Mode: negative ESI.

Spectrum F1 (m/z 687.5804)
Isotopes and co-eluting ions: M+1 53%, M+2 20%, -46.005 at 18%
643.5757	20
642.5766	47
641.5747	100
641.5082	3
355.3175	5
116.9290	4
Reads as inorganic or metal-containing ion. (p = 0.80). Retention 10.6 min.

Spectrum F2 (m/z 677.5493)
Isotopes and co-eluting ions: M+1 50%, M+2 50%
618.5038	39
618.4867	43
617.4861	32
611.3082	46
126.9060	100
Reads as inorganic or metal-containing ion. This scan alone may not settle the call. (p = 0.78). Retention 10.7 min.

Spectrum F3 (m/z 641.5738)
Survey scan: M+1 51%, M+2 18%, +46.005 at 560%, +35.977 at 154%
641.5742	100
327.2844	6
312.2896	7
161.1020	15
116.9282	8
Best ion formula, uncertain: C39H77O6-. This scan alone may not settle the call. Retention 10.6 min.

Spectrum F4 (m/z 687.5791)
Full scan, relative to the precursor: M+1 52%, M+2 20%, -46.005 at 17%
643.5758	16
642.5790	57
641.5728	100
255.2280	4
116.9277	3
Reads as inorganic or metal-containing ion. (p = 0.80). Retention 10.6 min.

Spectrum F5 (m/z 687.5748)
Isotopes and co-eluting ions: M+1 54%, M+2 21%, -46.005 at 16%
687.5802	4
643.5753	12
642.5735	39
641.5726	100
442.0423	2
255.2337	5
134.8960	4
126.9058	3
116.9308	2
Reads as inorganic or metal-containing ion. (p = 0.80). Retention 10.5 min.

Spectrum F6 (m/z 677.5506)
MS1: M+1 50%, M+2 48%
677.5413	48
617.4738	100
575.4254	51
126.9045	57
Reads as inorganic or metal-containing ion. This scan alone may not settle the call. (p = 0.78). Retention 10.6 min.

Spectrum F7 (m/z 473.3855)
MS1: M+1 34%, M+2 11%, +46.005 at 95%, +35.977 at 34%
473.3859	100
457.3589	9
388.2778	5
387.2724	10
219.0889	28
The ion is C27H53O6-. This scan alone may not settle the call. Retention 10.6 min.

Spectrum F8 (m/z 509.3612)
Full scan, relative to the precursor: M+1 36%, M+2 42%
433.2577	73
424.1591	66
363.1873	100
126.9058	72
The ion is C27H54ClO6-. Another ion of the same compound would help confirm this. Much of the strong signal is not assigned to this ion. Retention 10.7 min.

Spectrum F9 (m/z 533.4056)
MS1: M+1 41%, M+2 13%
475.3876	6
474.3875	38
473.3853	100	C27H53O6- (loss of C2H4O2)
219.0880	3
Best ion formula, uncertain: C29H57O8-. Another ion of the same compound would help confirm this. (p = 0.75). Retention 10.6 min.

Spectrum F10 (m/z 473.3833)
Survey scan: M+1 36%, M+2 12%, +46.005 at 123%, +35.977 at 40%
473.3851	100	C27H53O6- precursor
457.3567	19
388.2834	8
219.0883	19	C9H15O6-
Best ion formula, uncertain: C27H53O6-. This scan alone may not settle the call. (p = 0.82). Retention 10.5 min.

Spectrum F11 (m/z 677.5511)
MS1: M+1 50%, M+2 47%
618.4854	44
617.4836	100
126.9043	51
Reads as inorganic or metal-containing ion. This scan alone may not settle the call. (p = 0.78). Retention 10.7 min.

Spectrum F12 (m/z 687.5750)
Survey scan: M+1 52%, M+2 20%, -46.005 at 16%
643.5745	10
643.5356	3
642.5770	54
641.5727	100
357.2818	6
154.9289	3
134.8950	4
Reads as inorganic or metal-containing ion. (p = 0.80). Retention 10.5 min.

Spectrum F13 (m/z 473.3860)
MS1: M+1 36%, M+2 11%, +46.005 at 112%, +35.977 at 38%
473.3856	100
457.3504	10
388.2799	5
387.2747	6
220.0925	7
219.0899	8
Best ion formula, uncertain: C27H53O6-. This scan alone may not settle the call. Retention 10.6 min.

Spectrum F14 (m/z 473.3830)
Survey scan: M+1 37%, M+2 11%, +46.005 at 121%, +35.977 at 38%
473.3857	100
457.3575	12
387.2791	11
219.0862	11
Best ion formula, uncertain: C27H53O6-. This scan alone may not settle the call. Retention 10.5 min.

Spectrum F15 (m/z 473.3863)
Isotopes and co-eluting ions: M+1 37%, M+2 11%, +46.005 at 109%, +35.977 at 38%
473.3844	100	C27H53O6- precursor
457.3551	13	C26H49O6- (loss of CH4)
387.2768	6	C21H39O6- (loss of C6H14)
219.0915	8
219.0811	6
Best ion formula, uncertain: C27H53O6-. This scan alone may not settle the call. (p = 0.82). Retention 10.6 min.

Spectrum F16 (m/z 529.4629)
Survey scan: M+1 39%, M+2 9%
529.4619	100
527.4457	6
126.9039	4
Best ion formula, uncertain: C35H61O3-. Retention 10.6 min.

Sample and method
Organism or sample type: Asparagopsis taxiformis
MS platform: Bruker timsTOF
Material: gametophyte thalli
Sampling year: 2022
Time: Spring
This injection: site: Shikmona; chromatography: Reversed phase; Phenomenex Kinetex C18 (50 x 2.1mm,1.7um); fractiontype: I'
Dataset: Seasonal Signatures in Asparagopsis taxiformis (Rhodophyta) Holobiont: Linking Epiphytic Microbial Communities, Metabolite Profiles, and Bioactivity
